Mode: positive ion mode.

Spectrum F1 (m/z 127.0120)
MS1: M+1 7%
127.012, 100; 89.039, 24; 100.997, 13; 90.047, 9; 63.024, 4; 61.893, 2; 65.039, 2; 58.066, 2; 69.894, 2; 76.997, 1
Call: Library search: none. Formula: undetermined. Retention 3.1 min.

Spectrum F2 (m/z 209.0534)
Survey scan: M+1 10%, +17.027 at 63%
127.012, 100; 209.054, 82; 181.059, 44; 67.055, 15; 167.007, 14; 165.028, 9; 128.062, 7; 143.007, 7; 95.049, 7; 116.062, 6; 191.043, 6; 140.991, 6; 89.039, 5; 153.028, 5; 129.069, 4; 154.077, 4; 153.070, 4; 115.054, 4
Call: Composition C12H12ClO+; not identified further. The selected precursor is its M+2 isotope peak. Retention 3.1 min.

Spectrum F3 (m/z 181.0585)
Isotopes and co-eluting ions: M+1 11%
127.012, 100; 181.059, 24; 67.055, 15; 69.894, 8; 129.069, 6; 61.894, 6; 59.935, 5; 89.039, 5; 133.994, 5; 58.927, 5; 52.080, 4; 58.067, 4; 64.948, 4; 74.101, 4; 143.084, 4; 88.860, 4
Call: Composition C11H12Cl+; not identified further. The selected precursor is its M+2 isotope peak. Retention 3.1 min.

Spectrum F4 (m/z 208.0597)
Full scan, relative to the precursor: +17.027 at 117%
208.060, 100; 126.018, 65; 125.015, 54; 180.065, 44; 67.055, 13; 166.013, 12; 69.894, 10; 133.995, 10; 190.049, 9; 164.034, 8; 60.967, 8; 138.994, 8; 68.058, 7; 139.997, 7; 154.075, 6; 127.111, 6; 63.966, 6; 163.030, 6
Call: Composition C12H12ClO+; not identified further. The selected precursor is its M+1 isotope peak. Retention 3.1 min.

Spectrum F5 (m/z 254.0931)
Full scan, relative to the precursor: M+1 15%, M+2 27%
125.015, 100 (C7H6Cl+); 207.057, 72 (C12H12ClO+ (CH5NO lost)); 254.093, 46 (precursor); 179.062, 38 (C11H12Cl+ (C2H5NO2 lost)); 213.949, 27; 236.083, 26 (C13H15ClNO+ (H2O lost)); 213.923, 23; 61.895, 12; 133.998, 12; 64.092, 12; 67.055, 12 (C5H7+); 80.917, 10; 69.894, 10
Call: [M+H]+ of C13H16ClNO2; best candidate, uncertain: 2-(2-chlorophenyl)-2-[hydroxy(methyl)amino]cyclohexan-1-one, CN(O)C1(c2ccccc2Cl)CCCCC1=O. Class: Benzene and substituted derivatives. (p = 0.51). Retention 3.1 min.
Structure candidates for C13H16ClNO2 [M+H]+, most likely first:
- 2-(2-chlorophenyl)-2-[hydroxy(methyl)amino]cyclohexan-1-one, CN(O)C1(c2ccccc2Cl)CCCCC1=O, p=0.51
- Cyclohexanone, 2-(2-chlorophenyl)-6-hydroxy-2-(methylamino), CNC1(c2ccccc2Cl)CCCC(O)C1=O, p=0.14
- none of these, p=0.35

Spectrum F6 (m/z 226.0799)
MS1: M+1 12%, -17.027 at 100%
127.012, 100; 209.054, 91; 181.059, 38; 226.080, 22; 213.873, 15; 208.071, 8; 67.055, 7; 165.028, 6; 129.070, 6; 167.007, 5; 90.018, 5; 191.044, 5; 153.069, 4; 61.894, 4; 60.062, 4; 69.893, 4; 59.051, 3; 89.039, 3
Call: Composition C12H15ClNO+; not identified further. The selected precursor is its M+2 isotope peak. Retention 3.2 min.

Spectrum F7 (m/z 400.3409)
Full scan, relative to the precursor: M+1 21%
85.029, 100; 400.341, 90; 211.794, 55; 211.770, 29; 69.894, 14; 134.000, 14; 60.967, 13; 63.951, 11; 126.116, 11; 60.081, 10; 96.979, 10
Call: Composition C23H46NO4+; not identified further. Retention 3.2 min.

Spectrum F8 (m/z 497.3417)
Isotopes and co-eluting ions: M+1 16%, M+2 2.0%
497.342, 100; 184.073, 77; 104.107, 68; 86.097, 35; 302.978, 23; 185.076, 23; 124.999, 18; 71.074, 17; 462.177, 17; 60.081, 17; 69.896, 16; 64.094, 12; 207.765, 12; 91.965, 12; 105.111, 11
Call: Composition C24H51NO7P+; not identified further. Class: Glycerophospholipids. The selected precursor is its M+1 isotope peak. (p = 0.98). Retention 3.2 min.

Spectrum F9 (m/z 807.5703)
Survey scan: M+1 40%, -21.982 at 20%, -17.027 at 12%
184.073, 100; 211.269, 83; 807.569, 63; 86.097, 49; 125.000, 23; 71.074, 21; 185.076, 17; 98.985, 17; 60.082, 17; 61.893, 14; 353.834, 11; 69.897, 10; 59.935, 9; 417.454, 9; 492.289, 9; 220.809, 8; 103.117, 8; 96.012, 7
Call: Probably PC 38:6, C46H80NO8P, as [M+H]+. The selected precursor is its M+1 isotope peak. (p = 0.88). Retention 3.2 min.

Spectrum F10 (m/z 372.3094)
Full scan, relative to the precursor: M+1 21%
85.029, 100 (C4H5O2+); 372.310, 80 (precursor); 212.777, 58; 60.081, 16 (C3H10N+); 60.968, 14; 68.077, 11; 201.163, 11 (C15H21+); 206.057, 10; 69.895, 10; 299.154, 9; 59.933, 8
Call: Tentative composition C21H42NO4+. Class: Fatty Acyls. (p = 0.72). Retention 3.2 min.

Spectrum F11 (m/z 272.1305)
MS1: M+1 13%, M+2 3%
272.131, 100 (precursor); 93.070, 98 (C7H9+); 212.760, 49; 133.101, 43 (C10H13+); 212.785, 32; 58.996, 26 (C2H3S+); 91.055, 26 (C7H7+); 95.049, 22 (C6H7O+); 61.894, 21; 69.896, 19; 151.111, 19 (C10H15O+); 174.198, 13; 76.022, 13 (C2H6NS+); 133.995, 13; 55.081, 11
Call: Ion C13H22NO3S+, likely [M+H]+ of C13H21NO3S; structure open. Class: Carboxylic acids and derivatives. (p = 0.74). Retention 3.2 min.

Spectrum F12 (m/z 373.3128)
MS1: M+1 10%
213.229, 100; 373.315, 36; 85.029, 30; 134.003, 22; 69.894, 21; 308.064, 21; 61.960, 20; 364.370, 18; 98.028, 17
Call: Tentative composition C21H42NO4+. The selected precursor is its M+1 isotope peak. Retention 3.3 min.

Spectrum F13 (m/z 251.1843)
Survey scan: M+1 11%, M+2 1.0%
59.050, 100 (C3H7O+); 69.894, 23; 57.944, 20; 134.003, 20; 55.993, 16; 55.063, 16
Call: Tentative composition C12H27O5+. (p = 0.50). Retention 3.3 min.
Structure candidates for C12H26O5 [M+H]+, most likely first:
- Tetrapropylene glycol, CC(O)COC(C)COC(C)COC(C)CO, p=0.22
- none of these, p=0.78

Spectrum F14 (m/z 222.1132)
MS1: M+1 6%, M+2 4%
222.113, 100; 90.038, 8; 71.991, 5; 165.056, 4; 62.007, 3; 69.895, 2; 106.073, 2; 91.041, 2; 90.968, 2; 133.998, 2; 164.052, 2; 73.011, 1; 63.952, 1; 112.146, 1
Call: Xylazine, Cc1cccc(C)c1NC1=NCCCS1; C12H16N2S, [M+H]+. No standard was run. Class: Benzene and substituted derivatives. The selected precursor is its M+1 isotope peak. (p = 0.91). Retention 3.3 min.

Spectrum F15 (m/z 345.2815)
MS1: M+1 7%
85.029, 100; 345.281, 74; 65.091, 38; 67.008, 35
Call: Tentative composition C19H38NO4+. The selected precursor is its M+1 isotope peak. (p = 0.80). Retention 3.3 min.

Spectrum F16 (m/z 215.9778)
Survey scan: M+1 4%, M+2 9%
215.978, 100 (precursor); 134.005, 31 (C7H4NS+ from *c1nc2ccccc2s1); 214.174, 20; 152.016, 14 (C7H6NOS+ (O2S lost)); 90.034, 12 (C6H4N+); 169.972, 9 (C6H4NOS2+ (CH2O2 lost)); 153.976, 6; 121.946, 5; 129.141, 5; 123.140, 5; 112.006, 5
Call: [M+H]+ of C7H5NO3S2, probably 2-Benzothiazolesulfonic acid, O=S(=O)(O)c1nc2ccccc2s1. (p = 0.71). Retention 3.4 min.
Structure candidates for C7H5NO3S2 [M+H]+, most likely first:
- 2-Benzothiazolesulfonic acid, O=S(=O)(O)c1nc2ccccc2s1, p=0.71
- none of these, p=0.29

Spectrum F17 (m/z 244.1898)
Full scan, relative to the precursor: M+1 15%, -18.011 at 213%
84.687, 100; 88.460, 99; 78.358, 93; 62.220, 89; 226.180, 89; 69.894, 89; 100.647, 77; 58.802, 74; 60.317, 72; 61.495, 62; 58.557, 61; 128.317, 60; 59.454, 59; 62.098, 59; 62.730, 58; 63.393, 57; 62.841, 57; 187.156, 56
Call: Composition C13H26NO3+; not identified further. Some main peaks are unassigned, so the spectrum may be mixed. Retention 3.4 min.

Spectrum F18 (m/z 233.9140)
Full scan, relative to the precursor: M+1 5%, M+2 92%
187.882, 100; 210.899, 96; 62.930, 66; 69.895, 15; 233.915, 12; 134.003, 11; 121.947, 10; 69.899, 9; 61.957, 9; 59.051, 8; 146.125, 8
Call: Likely inorganic or metal-containing ion. (p = 0.80). Retention 3.5 min.

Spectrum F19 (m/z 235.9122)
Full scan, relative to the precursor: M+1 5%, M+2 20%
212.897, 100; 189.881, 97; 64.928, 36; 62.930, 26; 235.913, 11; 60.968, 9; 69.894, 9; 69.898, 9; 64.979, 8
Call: Likely inorganic or metal-containing ion. (p = 0.80). Retention 3.5 min.

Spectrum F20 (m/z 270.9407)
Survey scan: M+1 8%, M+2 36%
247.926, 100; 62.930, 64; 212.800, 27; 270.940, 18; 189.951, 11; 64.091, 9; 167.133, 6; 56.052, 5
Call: Likely inorganic or metal-containing ion. (p = 0.80). Retention 3.6 min.

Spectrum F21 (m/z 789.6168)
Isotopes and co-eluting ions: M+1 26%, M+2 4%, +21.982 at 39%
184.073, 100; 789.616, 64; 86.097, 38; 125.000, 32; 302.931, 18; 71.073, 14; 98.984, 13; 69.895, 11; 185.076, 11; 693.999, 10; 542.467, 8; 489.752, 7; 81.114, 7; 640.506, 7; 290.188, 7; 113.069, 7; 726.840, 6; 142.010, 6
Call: Probably PC 36:1, C44H86NO8P, as [M+H]+. The selected precursor is its M+1 isotope peak. (p = 0.81). Retention 3.6 min.

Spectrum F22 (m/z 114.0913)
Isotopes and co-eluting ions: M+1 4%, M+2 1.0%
114.091, 100 (precursor); 69.070, 24 (C5H9+ (CH3NO lost)); 79.055, 18 (C6H7+ (H2O + NH3 lost)); 69.896, 11; 96.081, 10 (C6H10N+ (H2O lost)); 64.091, 8; 59.999, 7; 87.043, 6; 62.967, 6
Call: Ion C6H12NO+, likely [M+H]+ of C6H11NO; structure open. (p = 0.70). Retention 3.7 min.
Structure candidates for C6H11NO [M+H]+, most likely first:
- Caprolactam, OC1=NCCCCC1, p=0.46
- Cyclohexanone oxime, ON=C1CCCCC1, p=0.04
- none of these, p=0.50

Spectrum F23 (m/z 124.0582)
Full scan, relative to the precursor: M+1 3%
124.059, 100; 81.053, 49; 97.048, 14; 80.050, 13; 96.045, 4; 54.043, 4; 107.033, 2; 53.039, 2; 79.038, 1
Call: Composition C6H7N2O+; not identified further. The selected precursor is its M+1 isotope peak. Retention 4.6 min.

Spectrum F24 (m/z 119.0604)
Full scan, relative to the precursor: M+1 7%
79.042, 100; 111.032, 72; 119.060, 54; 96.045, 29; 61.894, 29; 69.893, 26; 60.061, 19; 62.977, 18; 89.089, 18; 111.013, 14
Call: Tentative composition C7H7N2+. This scan alone may not settle the call. Some main peaks are unassigned, so the spectrum may be mixed. Retention 4.6 min.

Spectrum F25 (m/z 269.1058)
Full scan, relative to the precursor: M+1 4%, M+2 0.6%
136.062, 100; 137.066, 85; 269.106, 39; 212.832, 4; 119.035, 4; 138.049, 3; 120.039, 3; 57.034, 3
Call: Tentative composition C10H14N5O4+. The selected precursor is its M+1 isotope peak. (p = 0.67). Retention 5.9 min.

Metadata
Organism or sample type: Mus musculus
Mass spectrometer: Thermo Q Exactive Orbitrap
This injection: strain: C57BL/6J; time: postnatal day 17; material: retina; treatment: L-serine; dose: 0.6 ug/g body weight; health: oxygen-induced retinopathy
Title: Exogenous L-serine supply protects against retinopathy of prematurity in a murine model
